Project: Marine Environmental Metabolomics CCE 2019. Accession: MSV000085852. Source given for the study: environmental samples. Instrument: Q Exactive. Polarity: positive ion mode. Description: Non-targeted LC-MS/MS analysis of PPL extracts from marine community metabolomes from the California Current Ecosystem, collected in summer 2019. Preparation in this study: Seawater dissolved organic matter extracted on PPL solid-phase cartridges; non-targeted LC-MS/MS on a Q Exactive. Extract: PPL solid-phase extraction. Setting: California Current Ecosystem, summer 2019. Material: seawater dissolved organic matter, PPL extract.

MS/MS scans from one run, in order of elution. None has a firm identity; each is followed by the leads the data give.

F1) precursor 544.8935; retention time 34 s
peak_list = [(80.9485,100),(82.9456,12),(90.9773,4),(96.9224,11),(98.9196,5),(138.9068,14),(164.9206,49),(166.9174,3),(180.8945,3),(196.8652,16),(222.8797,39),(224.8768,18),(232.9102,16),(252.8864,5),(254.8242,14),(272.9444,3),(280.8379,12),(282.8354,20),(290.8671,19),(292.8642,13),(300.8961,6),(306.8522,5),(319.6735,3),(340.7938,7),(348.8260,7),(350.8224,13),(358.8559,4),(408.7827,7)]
Reads as inorganic or metal-containing ion. Confidence 0.80.

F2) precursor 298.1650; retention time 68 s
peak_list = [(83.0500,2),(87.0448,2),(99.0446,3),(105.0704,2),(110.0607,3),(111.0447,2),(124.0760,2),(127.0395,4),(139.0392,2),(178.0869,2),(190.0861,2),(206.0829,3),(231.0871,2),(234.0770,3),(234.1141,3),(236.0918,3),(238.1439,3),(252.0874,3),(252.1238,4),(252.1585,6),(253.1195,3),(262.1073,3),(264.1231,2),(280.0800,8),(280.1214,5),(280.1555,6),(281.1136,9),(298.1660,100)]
Best ion formula, uncertain: C15H24NO5+. Another ion of the same compound would help confirm this. Confidence 0.88.
Assigned peaks: 298.1660 precursor; 280.1555 C15H22NO4+; 252.1238 C13H18NO4+; 238.1439 C13H20NO3+; 236.0918 C12H14NO4+; 234.1141 C13H16NO3+; 178.0869 C10H12NO2+; 139.0392 C7H7O3+; 127.0395 C6H7O3+; 124.0760 C7H10NO+; 111.0447 C6H7O2+; 110.0607 C6H8NO+; 105.0704 C8H9+; 99.0446 C5H7O2+; 87.0448 C4H7O2+; 83.0500 C5H7O+

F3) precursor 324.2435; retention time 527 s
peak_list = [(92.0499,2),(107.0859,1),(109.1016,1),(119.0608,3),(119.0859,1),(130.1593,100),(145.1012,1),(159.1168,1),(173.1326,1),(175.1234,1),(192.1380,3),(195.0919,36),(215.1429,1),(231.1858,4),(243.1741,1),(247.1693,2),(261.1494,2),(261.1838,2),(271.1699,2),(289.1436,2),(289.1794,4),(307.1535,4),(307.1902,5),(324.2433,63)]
Tentative formulas, best first: C21H30N3+ 0.60. If C21H30N3+: fragment formulas: 231.1858 C15H23N2+, 195.0919 C13H11N2+, 130.1593 C8H20N+.

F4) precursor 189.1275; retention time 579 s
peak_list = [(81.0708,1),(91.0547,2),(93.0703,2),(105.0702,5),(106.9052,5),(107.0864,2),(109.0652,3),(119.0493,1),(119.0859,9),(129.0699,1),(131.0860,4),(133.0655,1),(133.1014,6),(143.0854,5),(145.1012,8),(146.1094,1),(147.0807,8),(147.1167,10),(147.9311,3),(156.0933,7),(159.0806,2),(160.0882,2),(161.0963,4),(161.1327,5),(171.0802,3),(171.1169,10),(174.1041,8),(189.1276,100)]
Likely formula C13H16O ([M+H]+, ion C13H17O+). Confidence 0.84.
Assigned peaks: 189.1276 precursor; 174.1041 C12H14O+•; 171.1169 C13H15+; 161.1327 C12H17+; 161.0963 C11H13O+; 160.0882 C11H12O+•; 159.0806 C11H11O+; 156.0933 C12H12+•; 147.1167 C11H15+; 147.0807 C10H11O+; 146.1094 C11H14+•; 143.0854 C11H11+; 133.1014 C10H13+; 133.0655 C9H9O+; 131.0860 C10H11+; 129.0699 C10H9+; 119.0859 C9H11+; 119.0493 C8H7O+; 109.0652 C7H9O+; 107.0864 C8H11+; 105.0702 C8H9+; 93.0703 C7H9+; 91.0547 C7H7+; 81.0708 C6H9+

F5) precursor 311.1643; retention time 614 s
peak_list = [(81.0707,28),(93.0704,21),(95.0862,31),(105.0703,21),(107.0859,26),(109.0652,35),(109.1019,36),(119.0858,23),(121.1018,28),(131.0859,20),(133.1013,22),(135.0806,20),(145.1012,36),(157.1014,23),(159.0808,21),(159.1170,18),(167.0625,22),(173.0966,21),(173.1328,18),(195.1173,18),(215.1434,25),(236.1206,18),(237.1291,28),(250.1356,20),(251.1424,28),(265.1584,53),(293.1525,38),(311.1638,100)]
Composition C20H23O3+; not identified further. Confidence 1.00.
Ranked candidates for C20H24O4 [M+H-H2O]+: Crocetin, CC(C=CC=C(C)C(=O)O)=CC=CC=C(C)C=CC=C(C)C(=O)O 0.17; something else 0.83
Assigned peaks: 311.1638 precursor; 250.1356 C18H18O+•; 237.1291 C17H17O+; 236.1206 C17H16O+•; 215.1434 C15H19O+; 195.1173 C15H15+; 173.1328 C13H17+; 159.1170 C12H15+; 159.0808 C11H11O+; 135.0806 C9H11O+; 133.1013 C10H13+; 131.0859 C10H11+; 121.1018 C9H13+; 119.0858 C9H11+; 109.1019 C8H13+; 109.0652 C7H9O+; 107.0859 C8H11+; 105.0703 C8H9+; 95.0862 C7H11+; 93.0704 C7H9+; 81.0707 C6H9+
